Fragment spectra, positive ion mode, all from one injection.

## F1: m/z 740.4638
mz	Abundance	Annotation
89.060	100	C4H9O2+ (piece *CCOCCO)
133.086	62	C6H13O3+ (piece *CCOCCOCCO)
87.044	22	C4H7O2+
177.112	17	C8H17O4+ (piece *CCOCCOCCOCCO)
131.070	5	C6H11O3+
175.096	4	C8H15O4+
221.139	2
723.435	2
117.091	2
ID: [M+NH4]+ of C32H66O17, probably HO-PEG16-OH, OCCOCCOCCOCCOCCOCCOCCOCCOCCOCCOCCOCCOCCOCCOCCOCCO. Class: Organooxygen compounds. Confidence 0.84. Retention 301 s.
Structure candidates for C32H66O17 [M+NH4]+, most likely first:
HO-PEG16-OH, OCCOCCOCCOCCOCCOCCOCCOCCOCCOCCOCCOCCOCCOCCOCCOCCO 84%
something else 16%

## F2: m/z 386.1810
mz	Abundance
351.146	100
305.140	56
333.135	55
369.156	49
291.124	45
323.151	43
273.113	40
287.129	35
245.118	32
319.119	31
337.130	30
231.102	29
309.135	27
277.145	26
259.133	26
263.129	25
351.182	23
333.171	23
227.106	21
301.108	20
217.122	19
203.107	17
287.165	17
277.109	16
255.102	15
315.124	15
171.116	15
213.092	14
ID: Composition C18H28NO8+; not identified further. This scan alone may not settle the call. Retention 327 s.

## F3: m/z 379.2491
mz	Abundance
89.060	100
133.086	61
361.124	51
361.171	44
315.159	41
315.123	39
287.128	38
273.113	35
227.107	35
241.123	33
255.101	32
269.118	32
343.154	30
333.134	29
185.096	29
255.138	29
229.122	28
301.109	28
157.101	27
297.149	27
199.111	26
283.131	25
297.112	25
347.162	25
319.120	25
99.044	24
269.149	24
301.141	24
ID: Tentative composition C22H35O5+. This scan alone may not settle the call. Much of the strong signal is not assigned to this ion. Retention 302 s.

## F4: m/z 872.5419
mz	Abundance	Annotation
89.060	100	C4H9O2+ (piece *CCOCCO)
133.086	64	C6H13O3+ (piece *CCOCCOCCO)
87.044	27	C4H7O2+
177.112	17	C8H17O4+ (piece *CCOCCOCCOCCO)
131.070	8	C6H11O3+
117.091	5	C6H13O2+
175.096	4
323.837	3
221.139	3
113.061	3
576.833	2
397.299	2
ID: [M+NH4]+ of C38H78O20, probably OCCOCCOCCOCCOCCOCCOCCOCCOCCOCCOCCOCCOCCOCCOCCOCCOCCOCCOCCO. Class: Organooxygen compounds. Confidence 0.73. Retention 320 s.
Structure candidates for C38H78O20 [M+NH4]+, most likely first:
OCCOCCOCCOCCOCCOCCOCCOCCOCCOCCOCCOCCOCCOCCOCCOCCOCCOCCOCCO 73%
something else 27%

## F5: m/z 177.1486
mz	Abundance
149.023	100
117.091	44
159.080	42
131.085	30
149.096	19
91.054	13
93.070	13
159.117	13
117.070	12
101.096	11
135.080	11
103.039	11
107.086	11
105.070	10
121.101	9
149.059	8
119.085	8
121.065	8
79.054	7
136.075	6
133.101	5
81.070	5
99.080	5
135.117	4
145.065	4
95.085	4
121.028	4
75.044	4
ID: C9H21O3+; most likely C9H20O3 as [M+H]+. No structure assigned. Much of the strong signal is not assigned to this ion. Retention 327 s.

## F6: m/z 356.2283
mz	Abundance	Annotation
207.159	100	C10H23O4+ loss of C5H11NO4
89.060	73	C4H9O2+
151.096	29	C6H15O4+
103.075	25	C5H11O2+
133.086	24	C6H13O3+
147.101	13	C7H15O3+
163.133	13	C8H19O3+ loss of C7H15NO5
321.133	12
145.122	12	C8H17O2+
101.096	10	C6H13O+
117.055	10	C5H9O3+
107.070	8	C4H11O3+
339.237	8
339.144	8
117.091	7	C6H13O2+
161.117	6	C8H17O3+ loss of C7H17NO5
275.127	6
303.122	6
293.138	5
101.060	5	C5H9O2+
303.159	5
99.081	4	C6H11O+
261.112	4
321.170	3
215.107	3
143.107	3
83.086	3
306.098	3
ID: C15H34NO8+; most likely C15H30O8 as [M+NH4]+. No structure assigned. This scan alone may not settle the call. Confidence 0.89. Retention 305 s.
Structure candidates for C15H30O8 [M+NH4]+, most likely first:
CCOCCOCCOCCOCCOCCOCC(=O)OC 15%
something else 85%

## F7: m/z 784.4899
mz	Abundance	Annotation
89.060	100	C4H9O2+ (piece *CCOCCO)
133.086	63	C6H13O3+ (piece *CCOCCOCCO)
177.112	16	C8H17O4+ (piece *CCOCCOCCOCCO)
87.044	15	C4H7O2+
131.070	8	C6H11O3+
175.097	5	C8H15O4+
117.091	3
326.676	3
107.049	3
236.179	2
769.964	2
241.118	2
366.714	2
185.099	2
102.947	2
ID: [M+NH4]+ of C34H70O18, probably HO-PEG17-OH, OCCOCCOCCOCCOCCOCCOCCOCCOCCOCCOCCOCCOCCOCCOCCOCCOCCO. Class: Organooxygen compounds. Confidence 0.87. Retention 308 s.
Structure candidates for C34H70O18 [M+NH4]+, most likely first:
HO-PEG17-OH, OCCOCCOCCOCCOCCOCCOCCOCCOCCOCCOCCOCCOCCOCCOCCOCCOCCO 87%
something else 13%

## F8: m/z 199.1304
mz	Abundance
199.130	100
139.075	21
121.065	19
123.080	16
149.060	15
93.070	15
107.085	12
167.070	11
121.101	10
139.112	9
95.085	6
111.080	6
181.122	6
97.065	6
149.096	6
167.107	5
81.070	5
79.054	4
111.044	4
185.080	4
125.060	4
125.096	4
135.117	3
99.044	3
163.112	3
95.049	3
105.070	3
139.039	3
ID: Tentative composition C9H20NaO3+. This ion alone may not settle the call. Retention 326 s.

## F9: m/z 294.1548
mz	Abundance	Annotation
87.044	100	C4H7O2+
105.055	38	C4H9O3+ loss of C8H15NO4
173.081	36	C8H13O4+ loss of C4H11NO3
155.070	35	C8H11O3+ loss of C4H13NO4
191.091	25	C8H15O5+ loss of C4H9NO2
276.124	9
259.117	6	C12H19O6+ loss of H2O + NH3
276.233	5
258.113	3
150.091	3
248.127	3
276.160	2
277.128	2
262.106	2
276.197	2
234.112	2
ID: [M+NH4]+ of C12H20O7; best candidate, uncertain: 3R-[3R-(3R-Hydroxybutyryloxy)-butyryloxy)buteric acid, CC(O)CC(=O)OC(C)CC(=O)OC(C)CC(=O)O. Class: Carboxylic acids and derivatives. Confidence 0.70. Retention 302 s.
Structure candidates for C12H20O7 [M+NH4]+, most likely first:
3R-[3R-(3R-Hydroxybutyryloxy)-butyryloxy)buteric acid, CC(O)CC(=O)OC(C)CC(=O)OC(C)CC(=O)O 70%
something else 30%

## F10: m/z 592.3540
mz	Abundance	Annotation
89.060	100	C4H9O2+
133.086	67	C6H13O3+
117.055	25	C5H9O3+
87.044	17	C4H7O2+
177.112	16	C8H17O4+
131.070	5	C6H11O3+
147.101	5	C7H15O3+
103.075	4
101.060	3
221.139	2
161.081	2
175.097	2
117.091	2
129.091	2
ID: C25H54NO14+; most likely C25H50O14 as [M+NH4]+. No structure assigned. Class: Carboxylic acids and derivatives. Confidence 0.84. Retention 309 s.
Structure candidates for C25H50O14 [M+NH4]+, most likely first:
O=C(O)CCOCCOCCOCCOCCOCCOCCOCCOCCOCCOCCOCCO 13%
O=COCCOCCOCCOCCOCCOCCOCCOCCOCCOCCOCCOCCO (in silico) 12%
COC(=O)COCCOCCOCCOCCOCCOCCOCCOCCOCCOCCOCCO 9%
something else 66%

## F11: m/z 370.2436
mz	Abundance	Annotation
207.159	100	C10H23O4+ loss of C6H13NO4
89.060	63	C4H9O2+
133.086	34	C6H13O3+
151.097	34	C6H15O4+
75.044	32	C3H7O2+
145.122	14	C8H17O2+
115.075	14	C6H11O2+
101.096	9	C6H13O+
191.164	6	C10H23O3+ loss of C6H13NO5
370.240	6	precursor
163.133	6	C8H19O3+
335.150	6
85.029	5	C4H5O2+
87.044	5	C4H7O2+
317.139	5
353.160	4
107.070	4	C4H11O3+
111.044	4
101.060	4
115.112	4
289.144	3
335.112	3
83.086	3
117.055	2
353.122	2
129.055	2
275.128	2
243.138	2
ID: Tentative composition C16H36NO8+. Confidence 0.56. Retention 318 s.

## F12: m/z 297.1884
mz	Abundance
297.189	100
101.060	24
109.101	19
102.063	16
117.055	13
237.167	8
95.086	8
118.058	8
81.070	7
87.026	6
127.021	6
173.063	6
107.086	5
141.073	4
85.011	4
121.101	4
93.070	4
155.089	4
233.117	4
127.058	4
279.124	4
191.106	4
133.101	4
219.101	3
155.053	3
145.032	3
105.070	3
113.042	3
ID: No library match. Formula: undetermined. Mass differences fit C2H4O2 to 237.167. Low-mass fragments fit 133.101 C10H13+, 121.101 C9H13+, 109.101 C8H13+, 107.086 C8H11+, 105.070 C8H9+, 101.060 C5H9O2+, 95.086 C7H11+, 93.070 C7H9+, 81.070 C6H9+. Retention 322 s.

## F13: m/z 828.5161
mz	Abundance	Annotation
89.060	100	C4H9O2+ (piece *CCOCCO)
133.086	60	C6H13O3+ (piece *CCOCCOCCO)
87.044	22	C4H7O2+
177.112	17	C8H17O4+ (piece *CCOCCOCCOCCO)
131.070	6	C6H11O3+
175.096	4
117.091	2
113.060	2
221.139	2
ID: [M+NH4]+ of C36H74O19, probably OCCOCCOCCOCCOCCOCCOCCOCCOCCOCCOCCOCCOCCOCCOCCOCCOCCOCCO. Confidence 0.70. Retention 314 s.
Structure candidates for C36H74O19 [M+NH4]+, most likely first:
OCCOCCOCCOCCOCCOCCOCCOCCOCCOCCOCCOCCOCCOCCOCCOCCOCCOCCO 70%
something else 30%

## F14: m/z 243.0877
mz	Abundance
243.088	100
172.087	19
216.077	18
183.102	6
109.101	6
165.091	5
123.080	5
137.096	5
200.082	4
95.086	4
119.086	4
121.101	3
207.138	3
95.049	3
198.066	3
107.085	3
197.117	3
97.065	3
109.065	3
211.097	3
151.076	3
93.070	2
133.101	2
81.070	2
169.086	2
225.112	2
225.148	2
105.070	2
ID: Likely lumichrome, Cc1cc2nc3[nH]c(=O)[nH]c(=O)c3nc2cc1C or a close isomer (C12H10N4O2, [M+H]+). Retention 319 s.

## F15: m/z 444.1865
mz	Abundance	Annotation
409.147	100
391.135	82
363.144	66	C19H23O7+ loss of CH7NO3
349.128	51	C18H21O7+ loss of C2H9NO3
381.155	50	C19H25O8+ loss of CH5NO2
345.133	49	C19H21O6+ loss of CH9NO4
331.117	46	C18H19O6+ loss of C2H11NO4
303.122	41	C17H19O5+ loss of C3H11NO5
285.112	37	C17H17O4+ loss of C3H13NO6
377.119	36
317.138	34	C18H21O5+ loss of C2H9NO5
313.107	32	C18H17O5+ loss of C2H13NO5
395.134	31	C19H23O9+ loss of CH7NO
359.113	30	C19H19O7+ loss of CH11NO3
289.107	30
391.186	30
257.117	29
367.141	29
427.159	28	C20H27O10+ loss of NH3
271.133	28	C17H19O3+ loss of C3H11NO7
103.039	28	C4H7O3+
89.060	26	C4H9O2+
243.100	26
271.099	25
313.144	25	C19H21O4+ loss of CH9NO6
87.044	25	C4H7O2+
373.169	23
317.102	23	C17H17O6+ loss of C3H13NO4
ID: C20H30NO10+; most likely C20H26O10 as [M+NH4]+. No structure assigned. Confidence 0.97. Retention 308 s.

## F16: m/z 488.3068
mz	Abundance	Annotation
101.060	100	C5H9O2+
89.060	75	C4H9O2+
133.086	47	C6H13O3+
117.055	29	C5H9O3+
113.060	28	C6H9O2+
453.184	22
87.044	19	C4H7O2+
357.134	18
403.139	17
177.112	17	C8H17O4+
315.123	17
421.148	16
375.144	15
269.117	15
435.166	15
231.101	14	C14H15O3+
407.131	14
287.127	13
361.127	13
393.156	13
123.080	12	C8H11O+
385.129	12
189.091	12	C12H13O2+
347.149	12
109.065	12	C7H9O+
151.075	12	C9H11O2+
287.093	12
95.049	12	C6H7O+
ID: C21H46NO11+; most likely C21H42O11 as [M+NH4]+. No structure assigned. This scan alone may not settle the call. Confidence 0.90. Retention 323 s.

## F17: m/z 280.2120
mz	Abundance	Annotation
101.060	100	C5H9O2+ loss of C8H21NO3
234.112	19
262.108	12
248.092	8
220.096	8
84.081	7	C5H10N+ loss of C8H20O5
262.145	7
189.114	7
190.122	5
235.154	5	C11H23O5+ loss of C2H7N
245.100	5
176.107	4
115.075	4	C6H11O2+ loss of C7H19NO3
234.184	4
206.116	4
188.107	4
248.128	4
206.081	3
221.136	3
111.044	3
174.091	3
230.081	3
202.086	3
236.128	3
99.044	3
262.180	3
220.134	3
263.127	3
ID: Tentative composition C13H30NO5+. The call may need more than this one scan. Confidence 0.71. Retention 307 s.

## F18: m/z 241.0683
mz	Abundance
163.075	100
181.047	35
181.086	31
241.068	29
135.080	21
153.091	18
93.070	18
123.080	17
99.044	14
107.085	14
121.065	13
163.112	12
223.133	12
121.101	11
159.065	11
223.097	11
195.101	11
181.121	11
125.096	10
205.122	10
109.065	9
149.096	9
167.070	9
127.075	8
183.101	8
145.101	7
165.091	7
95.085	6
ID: Composition C9H14NaO6+; not identified further. Retention 303 s.

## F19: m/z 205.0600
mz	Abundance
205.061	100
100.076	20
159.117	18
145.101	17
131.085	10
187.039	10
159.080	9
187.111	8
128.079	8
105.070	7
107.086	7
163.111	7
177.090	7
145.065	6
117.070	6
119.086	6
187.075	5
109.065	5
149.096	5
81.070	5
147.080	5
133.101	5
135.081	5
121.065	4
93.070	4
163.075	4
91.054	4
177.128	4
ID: Composition C6H15NaO4P+; not identified further. This ion alone may not settle the call. Retention 324 s.

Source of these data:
Source given for the study: environmental samples
Instrument: Q Exactive
Study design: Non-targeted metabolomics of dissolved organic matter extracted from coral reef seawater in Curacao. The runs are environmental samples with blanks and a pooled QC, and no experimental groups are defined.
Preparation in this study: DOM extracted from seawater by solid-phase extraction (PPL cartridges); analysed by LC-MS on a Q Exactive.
Setting: coral reef
Method: Q Exactive LC-MS
Extract: solid-phase extraction (PPL)
Material: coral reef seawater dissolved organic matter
Data set: DOM - Curacao Coral Reef
Accession: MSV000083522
